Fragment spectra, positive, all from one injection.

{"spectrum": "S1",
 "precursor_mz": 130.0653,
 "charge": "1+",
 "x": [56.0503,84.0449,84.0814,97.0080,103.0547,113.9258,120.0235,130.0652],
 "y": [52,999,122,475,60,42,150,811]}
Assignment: Best ion formula, uncertain: C9H8N+. Much of the strong signal is not assigned to this ion. Retention 2.1 min.

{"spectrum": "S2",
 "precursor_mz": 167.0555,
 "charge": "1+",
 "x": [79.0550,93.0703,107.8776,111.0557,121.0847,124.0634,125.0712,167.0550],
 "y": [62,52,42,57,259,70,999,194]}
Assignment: Low-mass fragments fit 111.0557 C5H7N2O+. Retention 2.1 min.

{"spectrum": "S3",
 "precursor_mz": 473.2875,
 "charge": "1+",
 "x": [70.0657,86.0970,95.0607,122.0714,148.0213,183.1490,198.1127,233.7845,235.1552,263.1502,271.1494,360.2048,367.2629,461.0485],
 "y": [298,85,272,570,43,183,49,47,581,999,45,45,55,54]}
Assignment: Tentative formulas, best first: C24H37N6O4+ 0.11. Low-mass fragments fit 122.0714 C6H8N3+, 95.0607 C5H7N2+, 86.0970 C5H12N+, 70.0657 C4H8N+. Retention 2.2 min.

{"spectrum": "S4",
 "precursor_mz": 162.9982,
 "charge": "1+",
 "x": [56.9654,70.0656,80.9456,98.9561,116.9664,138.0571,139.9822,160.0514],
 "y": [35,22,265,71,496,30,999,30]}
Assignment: Likely inorganic or metal-containing ion. Retention 2.2 min.

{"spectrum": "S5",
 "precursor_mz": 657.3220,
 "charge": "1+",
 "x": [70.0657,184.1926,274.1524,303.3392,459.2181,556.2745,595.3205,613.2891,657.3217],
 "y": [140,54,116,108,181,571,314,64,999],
 "label": ["C4H8N+","","","","","C26H39N5NaO7+","","","C30H46N6NaO9+ (precursor)"]}
Assignment: Ion C30H46N6NaO9+, likely [M+Na]+ of C30H46N6O9; structure open. Retention 2.2 min.

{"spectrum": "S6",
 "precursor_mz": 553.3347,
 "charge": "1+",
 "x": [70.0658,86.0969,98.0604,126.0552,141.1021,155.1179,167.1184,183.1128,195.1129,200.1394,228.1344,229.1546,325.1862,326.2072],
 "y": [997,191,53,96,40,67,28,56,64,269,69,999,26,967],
 "label": ["C4H8N+","C5H12N+","C5H8NO+","C6H8NO2+","C7H13N2O+","C8H15N2O+","","C9H15N2O2+","C10H15N2O2+","C9H18N3O2+","C10H18N3O3+","C11H21N2O3+","","C16H28N3O4+"]}
Assignment: [M+H]+ of C26H44N6O7; a weak lead is CCC(C)C(NC(=O)C(N)CC(N)=O)C(=O)N1CCCC1C(=O)N1CCCC1C(=O)NC(CC(C)C)C(=O)O or something close to it. Class: Polypeptides. This scan alone may not settle the call. Retention 2.2 min.
Chance of each structure for C26H44N6O7 [M+H]+: CCC(C)C(NC(=O)C(N)CC(N)=O)C(=O)N1CCCC1C(=O)N1CCCC1C(=O)NC(CC(C)C)C(=O)O, p=0.30 | CCC(C)C(NC(=O)C1CCCN1C(=O)C1CCCN1C(=O)C(NC(=O)C(N)CC(N)=O)C(C)CC)C(=O)O (in silico), p=0.09 | something else, p=0.61

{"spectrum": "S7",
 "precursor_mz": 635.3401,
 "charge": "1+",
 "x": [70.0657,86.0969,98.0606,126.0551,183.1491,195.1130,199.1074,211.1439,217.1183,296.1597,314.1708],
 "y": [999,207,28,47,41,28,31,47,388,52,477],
 "label": ["C4H8N+","C5H12N+","","C6H8NO2+","C10H19N2O+","","","C11H19N2O2+","C9H17N2O4+","","C14H24N3O5+"]}
Assignment: Best ion formula, uncertain: C30H47N6O9+. Retention 2.2 min.

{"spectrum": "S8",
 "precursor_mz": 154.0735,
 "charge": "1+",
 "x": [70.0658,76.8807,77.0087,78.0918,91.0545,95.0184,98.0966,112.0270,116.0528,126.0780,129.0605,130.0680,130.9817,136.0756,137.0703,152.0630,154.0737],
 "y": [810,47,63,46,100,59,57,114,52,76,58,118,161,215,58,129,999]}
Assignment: Mass differences fit C3H6 to 112.0270. Retention 2.2 min.

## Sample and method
The study covers: Botrytis cinerea, Bacillus subtilis
MS platform: Q Exactive HF
Sample metadata: method: C18 LC-MS positive mode, Q Exactive HF, DDA
Study: Botrytis-Bacillus - Interaction
